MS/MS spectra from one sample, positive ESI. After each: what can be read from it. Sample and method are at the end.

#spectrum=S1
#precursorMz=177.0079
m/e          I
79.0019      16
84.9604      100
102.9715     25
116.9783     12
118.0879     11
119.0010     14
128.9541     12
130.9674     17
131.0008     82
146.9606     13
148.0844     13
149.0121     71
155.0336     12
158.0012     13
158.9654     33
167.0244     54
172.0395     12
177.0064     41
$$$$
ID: Likely iron adduct ion: FeC4H11NO3+. It comes off at 162 s.

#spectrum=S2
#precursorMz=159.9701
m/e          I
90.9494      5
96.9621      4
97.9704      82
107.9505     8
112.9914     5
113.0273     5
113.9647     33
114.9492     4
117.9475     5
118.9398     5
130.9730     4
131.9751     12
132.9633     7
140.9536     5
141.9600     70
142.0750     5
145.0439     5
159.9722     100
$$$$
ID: Reads as inorganic or metal-containing ion. It comes off at 162 s.

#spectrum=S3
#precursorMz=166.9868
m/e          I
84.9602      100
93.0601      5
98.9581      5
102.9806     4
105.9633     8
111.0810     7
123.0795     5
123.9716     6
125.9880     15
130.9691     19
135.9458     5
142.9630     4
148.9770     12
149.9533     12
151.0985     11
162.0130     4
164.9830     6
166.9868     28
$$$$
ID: Reads as inorganic or metal-containing ion. It comes off at 163 s.

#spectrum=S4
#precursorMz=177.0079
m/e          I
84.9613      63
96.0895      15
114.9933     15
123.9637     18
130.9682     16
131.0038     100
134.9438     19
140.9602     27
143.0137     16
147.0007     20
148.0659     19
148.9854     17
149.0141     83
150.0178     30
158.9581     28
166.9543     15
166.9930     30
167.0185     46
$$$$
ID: Likely iron adduct ion: FeC4H11NO3+. This scan alone may not settle the call. It comes off at 163 s.

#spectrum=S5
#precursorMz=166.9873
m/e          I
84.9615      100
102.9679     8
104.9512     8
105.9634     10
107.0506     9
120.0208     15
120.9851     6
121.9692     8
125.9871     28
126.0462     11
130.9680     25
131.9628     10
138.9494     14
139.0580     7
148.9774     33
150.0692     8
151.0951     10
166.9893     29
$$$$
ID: Reads as inorganic or metal-containing ion. It comes off at 164 s.

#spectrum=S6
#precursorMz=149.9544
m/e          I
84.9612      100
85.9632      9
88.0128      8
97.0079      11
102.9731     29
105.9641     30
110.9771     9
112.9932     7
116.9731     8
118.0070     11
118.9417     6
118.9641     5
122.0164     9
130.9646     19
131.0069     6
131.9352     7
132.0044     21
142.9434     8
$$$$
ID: Reads as inorganic or metal-containing ion. It comes off at 164 s.

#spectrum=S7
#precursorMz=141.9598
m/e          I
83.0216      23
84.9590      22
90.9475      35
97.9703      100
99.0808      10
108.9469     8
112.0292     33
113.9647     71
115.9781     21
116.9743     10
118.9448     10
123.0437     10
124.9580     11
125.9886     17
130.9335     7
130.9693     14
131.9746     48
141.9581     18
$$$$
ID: Reads as inorganic or metal-containing ion. It comes off at 164 s.

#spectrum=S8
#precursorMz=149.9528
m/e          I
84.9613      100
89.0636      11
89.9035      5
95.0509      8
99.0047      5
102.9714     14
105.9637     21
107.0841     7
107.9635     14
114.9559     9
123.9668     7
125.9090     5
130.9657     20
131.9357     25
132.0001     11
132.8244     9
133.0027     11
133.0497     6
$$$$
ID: Reads as inorganic or metal-containing ion. It comes off at 166 s.

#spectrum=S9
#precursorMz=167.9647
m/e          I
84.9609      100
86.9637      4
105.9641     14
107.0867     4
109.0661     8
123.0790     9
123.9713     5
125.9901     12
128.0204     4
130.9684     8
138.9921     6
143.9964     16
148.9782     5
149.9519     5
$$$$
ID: Reads as inorganic or metal-containing ion. It comes off at 166 s.

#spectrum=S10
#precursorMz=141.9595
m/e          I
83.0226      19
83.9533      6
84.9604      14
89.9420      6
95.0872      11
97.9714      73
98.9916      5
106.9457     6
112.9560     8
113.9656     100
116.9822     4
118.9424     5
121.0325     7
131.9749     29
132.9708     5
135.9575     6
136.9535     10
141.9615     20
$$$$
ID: Reads as inorganic or metal-containing ion. It comes off at 167 s.

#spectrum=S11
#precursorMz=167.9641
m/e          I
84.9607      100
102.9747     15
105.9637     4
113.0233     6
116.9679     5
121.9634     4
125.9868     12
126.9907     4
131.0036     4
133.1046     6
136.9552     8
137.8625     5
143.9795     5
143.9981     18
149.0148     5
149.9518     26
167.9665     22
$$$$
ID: Reads as inorganic or metal-containing ion. It comes off at 167 s.

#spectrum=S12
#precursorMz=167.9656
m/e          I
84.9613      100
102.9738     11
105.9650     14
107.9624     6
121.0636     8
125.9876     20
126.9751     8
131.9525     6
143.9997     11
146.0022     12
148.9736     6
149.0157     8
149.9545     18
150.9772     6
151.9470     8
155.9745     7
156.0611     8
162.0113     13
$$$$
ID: Reads as inorganic or metal-containing ion. It comes off at 169 s.

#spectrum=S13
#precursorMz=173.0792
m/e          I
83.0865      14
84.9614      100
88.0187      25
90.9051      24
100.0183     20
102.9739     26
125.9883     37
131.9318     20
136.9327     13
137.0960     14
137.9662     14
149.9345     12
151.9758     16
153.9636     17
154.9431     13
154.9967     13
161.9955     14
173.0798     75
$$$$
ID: Reads as inorganic or metal-containing ion. This scan alone may not settle the call. It comes off at 170 s.

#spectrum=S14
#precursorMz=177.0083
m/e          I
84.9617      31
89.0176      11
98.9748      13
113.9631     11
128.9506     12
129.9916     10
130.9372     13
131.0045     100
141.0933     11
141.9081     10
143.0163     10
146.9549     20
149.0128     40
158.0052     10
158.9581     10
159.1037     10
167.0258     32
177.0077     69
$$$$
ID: Likely iron adduct ion: FeC4H11NO3+. This scan alone may not settle the call. It comes off at 171 s.

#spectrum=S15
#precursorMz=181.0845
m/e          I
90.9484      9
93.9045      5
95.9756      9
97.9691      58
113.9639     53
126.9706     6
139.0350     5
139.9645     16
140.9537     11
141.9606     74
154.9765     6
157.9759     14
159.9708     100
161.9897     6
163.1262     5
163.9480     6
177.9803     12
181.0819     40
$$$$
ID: Reads as inorganic or metal-containing ion. It comes off at 171 s.

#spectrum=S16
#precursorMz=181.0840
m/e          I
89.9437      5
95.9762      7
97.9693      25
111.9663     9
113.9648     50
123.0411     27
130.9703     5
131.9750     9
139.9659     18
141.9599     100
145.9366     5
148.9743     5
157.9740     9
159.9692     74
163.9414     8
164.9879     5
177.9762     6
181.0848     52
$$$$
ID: Reads as inorganic or metal-containing ion. It comes off at 172 s.

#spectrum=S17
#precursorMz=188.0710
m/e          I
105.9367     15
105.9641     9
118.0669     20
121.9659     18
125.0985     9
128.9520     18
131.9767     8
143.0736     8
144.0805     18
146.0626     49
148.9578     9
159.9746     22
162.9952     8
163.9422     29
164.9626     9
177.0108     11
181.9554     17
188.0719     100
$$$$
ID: Best ion formula, uncertain: C11H10NO2+. Some main peaks are unassigned, so the spectrum may be mixed. It comes off at 173 s.

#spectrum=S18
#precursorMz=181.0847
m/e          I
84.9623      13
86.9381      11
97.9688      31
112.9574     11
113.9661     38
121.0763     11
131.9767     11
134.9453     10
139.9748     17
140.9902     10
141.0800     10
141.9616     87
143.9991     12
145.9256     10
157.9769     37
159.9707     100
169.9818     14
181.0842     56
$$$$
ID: Reads as inorganic or metal-containing ion. This scan alone may not settle the call. It comes off at 174 s.

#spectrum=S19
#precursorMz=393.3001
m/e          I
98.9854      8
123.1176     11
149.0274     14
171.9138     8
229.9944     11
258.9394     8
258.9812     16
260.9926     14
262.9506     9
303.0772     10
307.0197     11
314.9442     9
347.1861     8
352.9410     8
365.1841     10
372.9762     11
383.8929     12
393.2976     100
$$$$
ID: Best ion formula, uncertain: C22H42NaO4+. Another ion of the same compound would help confirm this. It comes off at 175 s.

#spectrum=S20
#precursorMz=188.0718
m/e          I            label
105.9320     3
109.0661     3
115.0571     3
118.0656     10           C8H8N+ (C3H2O2 lost)
118.9492     3
121.9663     3
123.9444     3
128.9512     9
141.9582     4
142.0666     9            C10H8N+ (CH2O2 lost)
143.0754     9
144.0820     18           C10H10N+ (CO2 lost)
145.9284     4
146.0612     51           C9H8NO+ (C2H2O lost)
147.0637     5
163.9426     9
181.9554     5
188.0718     100          C11H10NO2+ (precursor)
$$$$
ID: The ion is C11H10NO2+. This scan alone may not settle the call. It comes off at 175 s.

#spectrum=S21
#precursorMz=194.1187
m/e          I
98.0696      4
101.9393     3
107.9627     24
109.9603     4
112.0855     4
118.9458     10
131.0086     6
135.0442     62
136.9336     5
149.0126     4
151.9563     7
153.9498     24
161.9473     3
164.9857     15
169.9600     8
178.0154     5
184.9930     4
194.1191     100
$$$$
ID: The ion is C11H16NO2+. This scan alone may not settle the call. It comes off at 176 s.

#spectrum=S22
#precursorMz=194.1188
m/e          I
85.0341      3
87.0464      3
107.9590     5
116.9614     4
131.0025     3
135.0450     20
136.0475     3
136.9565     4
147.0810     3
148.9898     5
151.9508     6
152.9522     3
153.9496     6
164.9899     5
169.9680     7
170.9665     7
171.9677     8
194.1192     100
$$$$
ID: The ion is C11H16NO2+. This scan alone may not settle the call. It comes off at 177 s.

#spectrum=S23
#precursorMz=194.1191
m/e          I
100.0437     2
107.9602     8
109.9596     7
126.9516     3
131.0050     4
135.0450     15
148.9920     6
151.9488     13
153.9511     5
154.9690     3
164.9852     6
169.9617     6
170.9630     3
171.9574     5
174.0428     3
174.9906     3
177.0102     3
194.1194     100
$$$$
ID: Reads as inorganic or metal-containing ion. It comes off at 178 s.

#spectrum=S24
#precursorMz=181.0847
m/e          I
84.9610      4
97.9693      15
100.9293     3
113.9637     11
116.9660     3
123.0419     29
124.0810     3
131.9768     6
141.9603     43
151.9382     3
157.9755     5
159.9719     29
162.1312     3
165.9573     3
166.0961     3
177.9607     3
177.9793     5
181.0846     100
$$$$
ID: Reads as inorganic or metal-containing ion. It comes off at 181 s.

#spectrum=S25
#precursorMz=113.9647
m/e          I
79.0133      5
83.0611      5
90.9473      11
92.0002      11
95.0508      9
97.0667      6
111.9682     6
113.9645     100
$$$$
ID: Likely iron adduct ion: FeC2H4NO+. This scan alone may not settle the call. It comes off at 181 s.

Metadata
Organism or sample type: Mus musculus
Acquired on: maXis 4G
Preparation in this study: Plasma extracted with 100% methanol, lyophilized, resuspended in 50:50 methanol:water; undiluted and 10x dilution injected; LC-MS/MS on maXis 4G qTOF.
Run details: material: portal vein blood plasma; setting: specific-pathogen-free; extract: methanol; dose: 10x dilution
Study: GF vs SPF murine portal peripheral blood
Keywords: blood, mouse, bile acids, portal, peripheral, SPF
